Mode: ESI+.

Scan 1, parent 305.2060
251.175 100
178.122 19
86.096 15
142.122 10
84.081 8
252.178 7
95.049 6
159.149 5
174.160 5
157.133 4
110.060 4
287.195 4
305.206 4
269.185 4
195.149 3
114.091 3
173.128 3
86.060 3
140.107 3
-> Best ion formula, uncertain: C14H29N2O5+. Estimated probability 0.68. Elutes at 0.4 min.
Annotated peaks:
  305.206 = C14H29N2O5+ precursor
  251.175 = C14H23N2O2+ (3 H2O lost)
  178.122 = C11H16NO+
  159.149 = C8H19N2O+
  157.133 = C8H17N2O+
  142.122 = C8H16NO+
  110.060 = C6H8NO+
  95.049 = C6H7O+
  86.096 = C5H12N+
  84.081 = C5H10N+

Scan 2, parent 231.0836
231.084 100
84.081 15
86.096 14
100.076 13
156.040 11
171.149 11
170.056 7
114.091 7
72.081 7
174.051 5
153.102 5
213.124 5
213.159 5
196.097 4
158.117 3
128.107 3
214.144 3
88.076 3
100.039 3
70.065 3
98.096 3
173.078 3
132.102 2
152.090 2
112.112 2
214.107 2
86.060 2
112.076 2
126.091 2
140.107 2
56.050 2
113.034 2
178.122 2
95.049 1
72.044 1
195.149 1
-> Fragments with one fitting formula: 170.056 C6H8N3O3+, 126.091 C7H12NO+, 113.034 C4H5N2O2+, 112.076 C6H10NO+, 100.076 C5H10NO+, 100.039 C4H6NO2+, 95.049 C6H7O+, 88.076 C4H10NO+, 86.060 C4H8NO+, 84.081 C5H10N+, 72.081 C4H10N+, 72.044 C3H6NO+, 70.065 C4H8N+. Commonly read as 84.081 (lysine or pipecolate immonium), 70.065 (proline immonium), though other structures fit. Elutes at 0.4 min.

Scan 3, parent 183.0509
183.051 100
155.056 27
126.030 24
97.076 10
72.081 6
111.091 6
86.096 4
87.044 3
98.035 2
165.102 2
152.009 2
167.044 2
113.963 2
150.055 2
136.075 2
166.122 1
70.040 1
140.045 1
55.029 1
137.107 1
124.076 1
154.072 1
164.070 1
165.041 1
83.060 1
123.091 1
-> Tentatively 1-methyluric acid, Cn1c(=O)[nH]c2[nH]c(=O)[nH]c2c1=O or a related isomer (C6H6N4O3, [M+H]+). Class: Imidazopyrimidines. Estimated probability 0.52. Elutes at 0.4 min.
Structure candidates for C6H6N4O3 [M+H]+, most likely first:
  0.32 1-methyluric acid, Cn1c(=O)[nH]c2[nH]c(=O)[nH]c2c1=O
  0.07 CN1C(=O)NC(=N)C(=NC=O)C1=O
  0.61 other
Annotated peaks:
  183.051 = C6H7N4O3+ precursor
  155.056 = C5H7N4O2+ (CO lost)
  126.030 = C4H4N3O2+ (C2H3NO lost)
  98.035 = C3H4N3O+ (C3H3NO2 lost)
  87.044 = C4H7O2+ (C2N4O lost)

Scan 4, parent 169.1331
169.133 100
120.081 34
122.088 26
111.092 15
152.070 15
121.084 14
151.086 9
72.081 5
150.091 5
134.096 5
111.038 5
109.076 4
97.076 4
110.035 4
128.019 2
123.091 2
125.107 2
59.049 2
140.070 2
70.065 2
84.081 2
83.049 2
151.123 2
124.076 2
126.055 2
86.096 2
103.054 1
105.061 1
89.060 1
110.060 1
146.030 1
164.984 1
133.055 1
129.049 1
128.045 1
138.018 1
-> Ion C9H17N2O+, likely [M+H]+ of C9H16N2O; structure open. Elutes at 0.5 min.

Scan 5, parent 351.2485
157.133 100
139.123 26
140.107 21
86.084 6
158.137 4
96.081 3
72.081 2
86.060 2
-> Best ion formula, uncertain: C16H35N2O6+. This ion alone may not settle the call. Estimated probability 0.57. Elutes at 0.5 min.
Annotated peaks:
  157.133 = C8H17N2O+
  140.107 = C8H14NO+
  139.123 = C8H15N2+

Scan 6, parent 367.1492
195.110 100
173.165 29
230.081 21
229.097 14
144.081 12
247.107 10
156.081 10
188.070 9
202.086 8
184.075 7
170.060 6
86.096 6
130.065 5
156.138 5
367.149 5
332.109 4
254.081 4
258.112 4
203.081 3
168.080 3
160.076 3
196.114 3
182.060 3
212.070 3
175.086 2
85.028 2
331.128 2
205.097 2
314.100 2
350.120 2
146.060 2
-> [M+H]+ of C17H22N2O7; probably 1-beta-D-Glucopyranosyl-L-tryptophan, NC(Cc1cn(C2OC(CO)C(O)C(O)C2O)c2ccccc12)C(=O)O or a near isomer. Estimated probability 0.71. Elutes at 0.5 min.
Structure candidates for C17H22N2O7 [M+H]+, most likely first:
  0.15 Tryptophan 2-C-mannoside, NC(Cc1c(C2OC(CO)C(O)C(O)C2O)[nH]c2ccccc12)C(=O)O
  0.09 1-beta-D-Glucopyranosyl-L-tryptophan, NC(Cc1cn(C2OC(CO)C(O)C(O)C2O)c2ccccc12)C(=O)O
  0.76 other
Annotated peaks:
  367.149 = C17H23N2O7+ precursor
  247.107 = C13H15N2O3+
  230.081 = C13H12NO3+
  229.097 = C13H13N2O2+
  202.086 = C12H12NO2+
  188.070 = C11H10NO2+
  184.075 = C12H10NO+
  170.060 = C11H8NO+
  156.138 = C9H18NO+
  156.081 = C11H10N+
  144.081 = C10H10N+
  130.065 = C9H8N+
  86.096 = C5H12N+

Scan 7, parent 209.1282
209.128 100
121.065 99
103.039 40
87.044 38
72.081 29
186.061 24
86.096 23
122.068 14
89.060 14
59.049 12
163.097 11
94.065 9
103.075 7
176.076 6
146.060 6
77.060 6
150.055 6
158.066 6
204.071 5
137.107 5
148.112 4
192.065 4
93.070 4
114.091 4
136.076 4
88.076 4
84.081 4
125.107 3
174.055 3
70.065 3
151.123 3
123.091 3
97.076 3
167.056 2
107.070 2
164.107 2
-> Best ion formula, uncertain: C11H17N2O2+. Estimated probability 0.70. Elutes at 0.5 min.
Annotated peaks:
  209.128 = C11H17N2O2+ precursor
  150.055 = C8H8NO2+ (C3H9N lost)
  148.112 = C10H14N+ (CH3NO2 lost)
  146.060 = C9H8NO+ (C2H9NO lost)
  137.107 = C8H13N2+ (C3H4O2 lost)
  136.076 = C8H10NO+ (C3H7NO lost)
  121.065 = C8H9O+ (C3H8N2O lost)
  114.091 = C6H12NO+ (C5H5NO lost)
  103.075 = C5H11O2+
  94.065 = C6H8N+
  93.070 = C7H9+
  88.076 = C4H10NO+
  87.044 = C4H7O2+
  86.096 = C5H12N+
  77.060 = C3H9O2+
  72.081 = C4H10N+
  59.049 = C3H7O+

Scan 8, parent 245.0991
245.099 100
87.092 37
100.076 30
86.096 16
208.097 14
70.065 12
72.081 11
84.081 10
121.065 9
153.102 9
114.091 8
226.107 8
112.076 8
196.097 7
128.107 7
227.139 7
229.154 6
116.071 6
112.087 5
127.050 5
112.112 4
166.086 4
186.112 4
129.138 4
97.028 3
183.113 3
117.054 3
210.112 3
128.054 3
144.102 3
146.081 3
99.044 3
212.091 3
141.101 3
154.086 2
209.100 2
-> Fragments with one fitting formula: 154.086 C8H12NO2+, 153.102 C8H13N2O+, 127.050 C5H7N2O2+, 121.065 C8H9O+, 117.054 C5H9O3+, 116.071 C5H10NO2+, 114.091 C6H12NO+, 112.087 C5H10N3+, 112.076 C6H10NO+, 100.076 C5H10NO+, 87.092 C4H11N2+, 86.096 C5H12N+, 84.081 C5H10N+, 72.081 C4H10N+. Commonly read as 86.096 (leucine or isoleucine immonium), 84.081 (lysine or pipecolate immonium), though other structures fit. Formula candidates: C7H13N6O4+ (score 0.11, explains 60%). Elutes at 0.5 min.

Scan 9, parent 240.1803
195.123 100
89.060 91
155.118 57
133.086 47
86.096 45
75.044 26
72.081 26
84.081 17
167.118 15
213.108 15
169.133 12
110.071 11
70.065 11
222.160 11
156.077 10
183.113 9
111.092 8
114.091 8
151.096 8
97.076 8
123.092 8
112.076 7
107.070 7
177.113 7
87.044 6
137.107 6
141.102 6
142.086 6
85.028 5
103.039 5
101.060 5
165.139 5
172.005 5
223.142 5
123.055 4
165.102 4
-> Best ion formula, uncertain: C10H26NO5+. Estimated probability 0.59. Elutes at 0.5 min.
Annotated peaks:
  195.123 = C8H19O5+ (C2H7N lost)
  151.096 = C6H15O4+ (C4H11NO lost)
  142.086 = C7H12NO2+ (C3H14O3 lost)
  114.091 = C6H12NO+
  112.076 = C6H10NO+
  107.070 = C4H11O3+
  103.039 = C4H7O3+
  101.060 = C5H9O2+
  89.060 = C4H9O2+
  87.044 = C4H7O2+
  86.096 = C5H12N+
  85.028 = C4H5O2+
  84.081 = C5H10N+
  75.044 = C3H7O2+
  72.081 = C4H10N+
  70.065 = C4H8N+

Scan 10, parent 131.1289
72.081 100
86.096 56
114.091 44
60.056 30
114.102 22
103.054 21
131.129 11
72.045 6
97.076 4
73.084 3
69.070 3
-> [M+H]+ of C5H14N4, probably Agmatine, N=C(N)NCCCCN. Class: Organonitrogen compounds. Estimated probability 0.87. Elutes at 0.5 min.
Structure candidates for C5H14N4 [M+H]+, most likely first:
  0.87 Agmatine, N=C(N)NCCCCN
  0.13 other
Annotated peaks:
  131.129 = C5H15N4+ precursor
  114.102 = C5H12N3+ (NH3 lost)
  72.081 = C4H10N+ (*CCCCN)

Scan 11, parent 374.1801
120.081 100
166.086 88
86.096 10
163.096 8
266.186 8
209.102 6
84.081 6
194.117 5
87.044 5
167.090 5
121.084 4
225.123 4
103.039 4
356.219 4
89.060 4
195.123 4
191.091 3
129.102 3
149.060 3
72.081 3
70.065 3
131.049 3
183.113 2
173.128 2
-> Formula candidates: C17H28NO8+ (score 0.67, explains 78%). Under C17H28NO8+: assigned ions: 209.102 C8H17O6+, 194.117 C11H16NO2+, 166.086 C9H12NO2+, 163.096 C7H15O4+, 87.044 C4H7O2+. Elutes at 0.5 min.

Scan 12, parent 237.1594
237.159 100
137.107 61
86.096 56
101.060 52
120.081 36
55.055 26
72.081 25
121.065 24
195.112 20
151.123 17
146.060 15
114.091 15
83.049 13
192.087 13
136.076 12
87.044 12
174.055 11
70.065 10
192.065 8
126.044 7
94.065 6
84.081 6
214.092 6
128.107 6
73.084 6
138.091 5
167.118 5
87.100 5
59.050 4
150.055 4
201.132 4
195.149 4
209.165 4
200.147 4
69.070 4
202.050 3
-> Best ion formula, uncertain: C13H21N2O2+. Estimated probability 0.67. Elutes at 0.5 min.
Annotated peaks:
  237.159 = C13H21N2O2+ precursor
  209.165 = C12H21N2O+ (CO lost)
  195.149 = C11H19N2O+ (C2H2O lost)
  195.112 = C10H15N2O2+ (C3H6 lost)
  167.118 = C9H15N2O+ (C4H6O lost)
  151.123 = C9H15N2+ (C4H6O2 lost)
  150.055 = C8H8NO2+ (C5H13N lost)
  138.091 = C8H12NO+ (C5H9NO lost)
  137.107 = C8H13N2+
  136.076 = C8H10NO+
  128.107 = C7H14NO+
  121.065 = C8H9O+
  120.081 = C8H10N+
  114.091 = C6H12NO+
  101.060 = C5H9O2+
  94.065 = C6H8N+
  87.044 = C4H7O2+
  86.096 = C5H12N+
  84.081 = C5H10N+
  83.049 = C5H7O+
  72.081 = C4H10N+
  70.065 = C4H8N+
  69.070 = C5H9+
  59.050 = C3H7O+
  55.055 = C4H7+

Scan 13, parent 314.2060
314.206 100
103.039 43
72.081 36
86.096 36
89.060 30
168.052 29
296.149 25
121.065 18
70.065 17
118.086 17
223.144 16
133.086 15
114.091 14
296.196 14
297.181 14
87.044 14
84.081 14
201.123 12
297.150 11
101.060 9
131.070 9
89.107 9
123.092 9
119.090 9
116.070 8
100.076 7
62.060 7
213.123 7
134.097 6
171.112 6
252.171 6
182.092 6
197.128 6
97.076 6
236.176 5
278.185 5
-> Mass differences fit NH3 to 297.181, H2O to 296.196, 2 H2O to 278.185, C3H9NO2 to 223.144. Formula candidates: C15H28N3O4+ (score 0.88, explains 84%). If right, neutral C15H27N3O4, [M+H]+. Under C15H28N3O4+: main product ions: 297.181 C15H25N2O4+, 296.196 C15H26N3O3+, 278.185 C15H24N3O2+, 252.171 C13H22N3O2+, 236.176 C13H22N3O+, 223.144 C12H19N2O2+, 213.123 C10H17N2O3+, 201.123 C9H17N2O3+, 197.128 C10H17N2O2+, 182.092 C8H12N3O2+, 171.112 C8H15N2O2+, 134.097 C9H12N+, 131.070 C6H11O3+, 123.092 C7H11N2+, 121.065 C8H9O+, 118.086 C5H12NO2+, 116.070 C5H10NO2+, 114.091 C6H12NO+, 103.039 C4H7O3+, 101.060 C5H9O2+, 100.076 C5H10NO+, 97.076 C5H9N2+, 89.107 C4H13N2+, 87.044 C4H7O2+, 86.096 C5H12N+, 84.081 C5H10N+, 72.081 C4H10N+, 70.065 C4H8N+, 62.060 C2H8NO+. Elutes at 0.5 min.

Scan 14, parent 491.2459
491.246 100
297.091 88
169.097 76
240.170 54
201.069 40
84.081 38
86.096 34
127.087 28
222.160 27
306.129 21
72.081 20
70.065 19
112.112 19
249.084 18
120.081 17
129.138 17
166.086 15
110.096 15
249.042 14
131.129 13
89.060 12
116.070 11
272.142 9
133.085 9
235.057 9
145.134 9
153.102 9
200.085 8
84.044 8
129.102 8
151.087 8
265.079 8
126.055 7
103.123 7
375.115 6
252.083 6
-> Fragments with one fitting formula: 169.097 C8H13N2O2+, 166.086 C9H12NO2+, 153.102 C8H13N2O+, 151.087 C8H11N2O+, 145.134 C7H17N2O+, 131.129 C5H15N4+, 129.138 C7H17N2+, 129.102 C6H13N2O+, 127.087 C6H11N2O+, 126.055 C6H8NO2+, 120.081 C8H10N+, 116.070 C5H10NO2+, 112.112 C7H14N+, 110.096 C7H12N+, 103.123 C5H15N2+, 89.060 C4H9O2+, 86.096 C5H12N+, 84.081 C5H10N+, 84.044 C4H6NO+, 72.081 C4H10N+, 70.065 C4H8N+. Commonly read as 120.081 (phenylalanine immonium), 86.096 (leucine or isoleucine immonium), 84.081 (lysine or pipecolate immonium), though other structures fit. Elutes at 0.5 min.

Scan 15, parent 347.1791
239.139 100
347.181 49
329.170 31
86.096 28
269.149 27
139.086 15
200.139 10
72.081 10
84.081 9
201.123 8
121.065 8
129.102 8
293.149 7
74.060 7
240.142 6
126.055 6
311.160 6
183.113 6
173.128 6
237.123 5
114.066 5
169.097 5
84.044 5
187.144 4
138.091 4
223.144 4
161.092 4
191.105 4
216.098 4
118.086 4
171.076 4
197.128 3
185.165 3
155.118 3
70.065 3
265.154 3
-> Mass differences fit H2O to 329.170. Fragments with one fitting formula: 173.128 C8H17N2O2+, 139.086 C7H11N2O+, 129.102 C6H13N2O+, 126.055 C6H8NO2+, 121.065 C8H9O+, 86.096 C5H12N+, 84.081 C5H10N+, 74.060 C3H8NO+, 72.081 C4H10N+. Commonly read as 86.096 (leucine or isoleucine immonium), though other structures fit. Elutes at 0.5 min.

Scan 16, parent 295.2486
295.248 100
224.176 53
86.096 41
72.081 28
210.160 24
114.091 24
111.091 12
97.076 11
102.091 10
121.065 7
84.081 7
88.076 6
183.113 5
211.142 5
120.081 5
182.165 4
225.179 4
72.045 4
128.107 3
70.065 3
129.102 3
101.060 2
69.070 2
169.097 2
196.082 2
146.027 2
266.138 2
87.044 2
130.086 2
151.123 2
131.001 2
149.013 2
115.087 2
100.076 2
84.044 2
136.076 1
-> Fragments with one fitting formula: 129.102 C6H13N2O+, 128.107 C7H14NO+, 120.081 C8H10N+, 114.091 C6H12NO+, 111.091 C6H11N2+, 102.091 C5H12NO+, 97.076 C5H9N2+, 88.076 C4H10NO+, 86.096 C5H12N+, 84.081 C5H10N+, 72.081 C4H10N+, 72.045 C3H6NO+, 70.065 C4H8N+. Commonly read as 86.096 (leucine or isoleucine immonium), though other structures fit. Formula candidates: C16H31N4O+ (score 0.35, explains 90%). Elutes at 0.5 min.

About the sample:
Organism: Homo sapiens
Acquired on: Q Exactive
Study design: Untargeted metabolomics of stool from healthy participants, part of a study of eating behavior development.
Material: stool
Method: C18 RP-UHPLC, Q Exactive, positive mode
Clinical group: healthy
Extract: ethanol-water (9:1)
Data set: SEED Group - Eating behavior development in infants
Keywords: Metabolomics
MassIVE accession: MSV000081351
